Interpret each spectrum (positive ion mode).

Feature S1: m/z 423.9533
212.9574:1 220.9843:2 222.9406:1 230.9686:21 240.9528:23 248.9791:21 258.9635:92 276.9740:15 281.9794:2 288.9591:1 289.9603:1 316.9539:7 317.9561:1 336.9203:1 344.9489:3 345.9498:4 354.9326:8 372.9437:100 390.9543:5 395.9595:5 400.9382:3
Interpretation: Reads as inorganic or metal-containing ion. Estimated probability 0.80. Observed at 0.9 min.

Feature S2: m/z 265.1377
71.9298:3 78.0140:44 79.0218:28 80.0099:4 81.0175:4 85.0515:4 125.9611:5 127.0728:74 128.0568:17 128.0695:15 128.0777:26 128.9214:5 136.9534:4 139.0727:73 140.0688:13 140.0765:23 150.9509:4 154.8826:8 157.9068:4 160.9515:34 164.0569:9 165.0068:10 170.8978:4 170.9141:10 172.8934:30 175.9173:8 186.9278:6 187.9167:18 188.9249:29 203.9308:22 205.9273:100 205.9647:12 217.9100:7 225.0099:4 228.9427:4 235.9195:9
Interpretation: Ion formula probably C7H13N12+. Some main peaks are unassigned, so the spectrum may be mixed. Observed at 1.9 min.

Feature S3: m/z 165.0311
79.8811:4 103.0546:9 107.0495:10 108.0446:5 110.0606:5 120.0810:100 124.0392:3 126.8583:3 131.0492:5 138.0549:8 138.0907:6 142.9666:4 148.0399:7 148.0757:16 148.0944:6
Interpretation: Unknown. Observed at 4.1 min.

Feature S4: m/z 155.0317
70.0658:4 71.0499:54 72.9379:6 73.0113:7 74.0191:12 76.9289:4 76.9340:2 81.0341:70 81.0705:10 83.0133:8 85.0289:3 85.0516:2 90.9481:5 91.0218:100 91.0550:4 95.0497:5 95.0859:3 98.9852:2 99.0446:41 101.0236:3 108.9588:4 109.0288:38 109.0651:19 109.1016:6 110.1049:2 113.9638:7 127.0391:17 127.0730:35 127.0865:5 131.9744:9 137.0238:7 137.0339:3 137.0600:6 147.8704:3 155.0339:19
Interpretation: Composition C7H7O4+; not identified further. Estimated probability 0.92. Observed at 5.4 min.
Peak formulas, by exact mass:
- 71.0499 C4H7O+ (loss of C3O3)
- 81.0341 C5H5O+ (loss of C2H2O3)
- 83.0133 C4H3O2+ (loss of C3H4O2)
- 99.0446 C5H7O2+ (loss of C2O2)
- 109.0288 C6H5O2+ (loss of CH2O2)
- 127.0391 C6H7O3+ (loss of CO)
- 137.0238 C7H5O3+ (loss of H2O)
- 155.0339 C7H7O4+ (precursor)

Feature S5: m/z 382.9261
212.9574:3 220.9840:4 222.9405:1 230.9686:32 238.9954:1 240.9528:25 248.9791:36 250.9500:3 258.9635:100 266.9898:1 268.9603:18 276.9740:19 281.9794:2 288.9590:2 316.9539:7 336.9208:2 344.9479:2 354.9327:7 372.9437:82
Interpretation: Reads as inorganic or metal-containing ion. Estimated probability 0.80. Observed at 1.0 min.

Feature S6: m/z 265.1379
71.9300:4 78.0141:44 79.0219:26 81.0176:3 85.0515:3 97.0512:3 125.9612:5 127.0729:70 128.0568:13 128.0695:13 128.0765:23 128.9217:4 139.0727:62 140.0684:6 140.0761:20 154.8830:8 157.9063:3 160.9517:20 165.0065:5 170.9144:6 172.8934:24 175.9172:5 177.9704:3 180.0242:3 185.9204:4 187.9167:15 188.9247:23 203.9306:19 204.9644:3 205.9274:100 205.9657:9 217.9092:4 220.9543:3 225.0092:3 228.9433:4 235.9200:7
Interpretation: Ion formula probably C7H13N12+. Some main peaks are unassigned, so the spectrum may be mixed. Observed at 1.8 min.

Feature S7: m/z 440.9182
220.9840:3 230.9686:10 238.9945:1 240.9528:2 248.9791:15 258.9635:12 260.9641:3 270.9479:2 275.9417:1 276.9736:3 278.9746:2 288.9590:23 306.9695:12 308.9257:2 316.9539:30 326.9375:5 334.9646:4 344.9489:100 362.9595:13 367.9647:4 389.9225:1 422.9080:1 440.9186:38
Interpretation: Reads as inorganic or metal-containing ion. Estimated probability 0.80. Observed at 0.9 min.

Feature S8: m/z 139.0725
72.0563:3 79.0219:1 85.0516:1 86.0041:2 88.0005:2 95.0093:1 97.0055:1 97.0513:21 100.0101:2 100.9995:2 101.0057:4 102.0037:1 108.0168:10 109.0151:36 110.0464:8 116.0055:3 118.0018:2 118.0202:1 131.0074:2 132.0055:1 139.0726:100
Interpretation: Composition C4H7N6+; not identified further. May be an in-source fragment. Observed at 2.0 min.

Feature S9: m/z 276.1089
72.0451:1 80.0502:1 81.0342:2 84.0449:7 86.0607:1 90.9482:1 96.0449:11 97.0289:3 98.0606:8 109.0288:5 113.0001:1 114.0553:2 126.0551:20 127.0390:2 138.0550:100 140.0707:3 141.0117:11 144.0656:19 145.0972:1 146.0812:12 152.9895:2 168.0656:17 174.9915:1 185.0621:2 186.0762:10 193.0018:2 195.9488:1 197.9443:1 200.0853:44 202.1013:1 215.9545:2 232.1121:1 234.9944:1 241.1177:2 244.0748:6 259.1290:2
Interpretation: [M+H-H2O]+ of C11H19NO8; best candidate, uncertain: N-Acetylmuramic Acid, CC(=O)NC1C(O)OC(CO)C(O)C1OC(C)C(=O)O. Likely class: Organooxygen compounds. Estimated probability 0.55. Observed at 2.1 min.
Peak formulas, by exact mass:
- 84.0449 C4H6NO+
- 96.0449 C5H6NO+
- 98.0606 C5H8NO+
- 109.0288 C6H5O2+
- 126.0551 C6H8NO2+
- 138.0550 C7H8NO2+
- 144.0656 C6H10NO3+
- 146.0812 C6H12NO3+
- 168.0656 C8H10NO3+
- 186.0762 C8H12NO4+ (loss of C3H6O3)
Possible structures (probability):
- N-Acetylmuramic Acid, CC(=O)NC1C(O)OC(CO)C(O)C1OC(C)C(=O)O as [M+H-H2O]+, p=0.66
- CC(O)=NC1C2OCC(O2)C(O)C1OC(C)C(=O)O as [M+H]+, p=0.15
- C=CC(=O)N(C(C)=O)C1C(O)OC(CO)C(O)C1O as [M+H]+, p=0.05
- other, p=0.14

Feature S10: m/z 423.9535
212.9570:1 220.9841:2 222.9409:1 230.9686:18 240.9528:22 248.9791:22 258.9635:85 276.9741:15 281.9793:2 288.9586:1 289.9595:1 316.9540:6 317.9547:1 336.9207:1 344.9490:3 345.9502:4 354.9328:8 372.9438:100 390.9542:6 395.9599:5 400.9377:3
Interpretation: Reads as inorganic or metal-containing ion. Estimated probability 0.80. Observed at 1.0 min.

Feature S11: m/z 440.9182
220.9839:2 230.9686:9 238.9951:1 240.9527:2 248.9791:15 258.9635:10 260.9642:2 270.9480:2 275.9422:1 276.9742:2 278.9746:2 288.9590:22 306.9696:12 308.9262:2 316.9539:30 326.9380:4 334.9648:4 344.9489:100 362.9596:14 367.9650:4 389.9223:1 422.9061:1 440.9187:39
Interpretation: Reads as inorganic or metal-containing ion. Estimated probability 0.80. Observed at 1.0 min.

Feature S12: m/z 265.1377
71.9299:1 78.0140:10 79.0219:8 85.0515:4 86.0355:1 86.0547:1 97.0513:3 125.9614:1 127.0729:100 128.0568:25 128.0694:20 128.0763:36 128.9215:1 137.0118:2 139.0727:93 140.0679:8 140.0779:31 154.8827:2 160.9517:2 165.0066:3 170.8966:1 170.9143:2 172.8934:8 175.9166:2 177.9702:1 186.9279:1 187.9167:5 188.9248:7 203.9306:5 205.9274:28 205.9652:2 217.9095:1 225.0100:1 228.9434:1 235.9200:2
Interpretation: [M+H]+ of C7H12N12; best candidate, uncertain: Nc1nc(N)nc(NCNc2nc(N)nc(N)n2)n1. Estimated probability 0.64. Observed at 1.5 min.
Possible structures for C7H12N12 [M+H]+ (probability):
- Nc1nc(N)nc(NCNc2nc(N)nc(N)n2)n1, p=0.64
- other, p=0.36

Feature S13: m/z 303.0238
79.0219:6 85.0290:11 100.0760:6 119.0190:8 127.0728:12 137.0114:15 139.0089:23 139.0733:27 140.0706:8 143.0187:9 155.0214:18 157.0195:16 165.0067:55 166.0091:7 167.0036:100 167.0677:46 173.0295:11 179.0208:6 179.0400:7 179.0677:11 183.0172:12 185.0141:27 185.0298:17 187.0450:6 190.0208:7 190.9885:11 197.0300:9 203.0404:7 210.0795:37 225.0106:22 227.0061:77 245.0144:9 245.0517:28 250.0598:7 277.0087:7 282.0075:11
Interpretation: Low-mass fragments fit 100.0760 C5H10NO+, 85.0290 C4H5O2+. Observed at 1.4 min.

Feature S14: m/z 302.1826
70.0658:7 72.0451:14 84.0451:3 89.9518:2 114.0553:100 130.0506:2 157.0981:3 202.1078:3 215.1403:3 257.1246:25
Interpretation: Losses from the precursor: C2H7N to 257.1246. Low-mass fragments fit 114.0553 C5H8NO2+, 72.0451 C3H6NO+, 70.0658 C4H8N+. Observed at 3.4 min.

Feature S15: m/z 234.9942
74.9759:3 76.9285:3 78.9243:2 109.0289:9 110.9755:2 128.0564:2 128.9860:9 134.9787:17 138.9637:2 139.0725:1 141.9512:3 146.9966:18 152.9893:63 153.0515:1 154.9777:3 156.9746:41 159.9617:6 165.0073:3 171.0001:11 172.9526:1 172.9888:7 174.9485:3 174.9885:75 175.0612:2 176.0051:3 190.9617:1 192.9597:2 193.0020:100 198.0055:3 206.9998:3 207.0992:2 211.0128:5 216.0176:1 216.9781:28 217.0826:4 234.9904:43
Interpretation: Probably not a sample metabolite as such: calcium adduct ion, CaC6H11O5S+. Estimated probability 0.86. Observed at 2.2 min.

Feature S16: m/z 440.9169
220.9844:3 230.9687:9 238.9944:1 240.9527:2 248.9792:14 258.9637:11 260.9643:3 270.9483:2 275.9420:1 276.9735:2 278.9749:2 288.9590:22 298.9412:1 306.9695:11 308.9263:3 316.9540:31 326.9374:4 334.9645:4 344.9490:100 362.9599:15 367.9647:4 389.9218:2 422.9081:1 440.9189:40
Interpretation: Reads as inorganic or metal-containing ion. Estimated probability 0.80. Observed at 1.0 min.

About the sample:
Study organism: Streptomyces
Instrument: Q Exactive
Study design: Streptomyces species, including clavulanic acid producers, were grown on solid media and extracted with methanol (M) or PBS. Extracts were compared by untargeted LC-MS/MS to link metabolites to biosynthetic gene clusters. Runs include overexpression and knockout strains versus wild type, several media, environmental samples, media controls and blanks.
Extract: methanol
Project: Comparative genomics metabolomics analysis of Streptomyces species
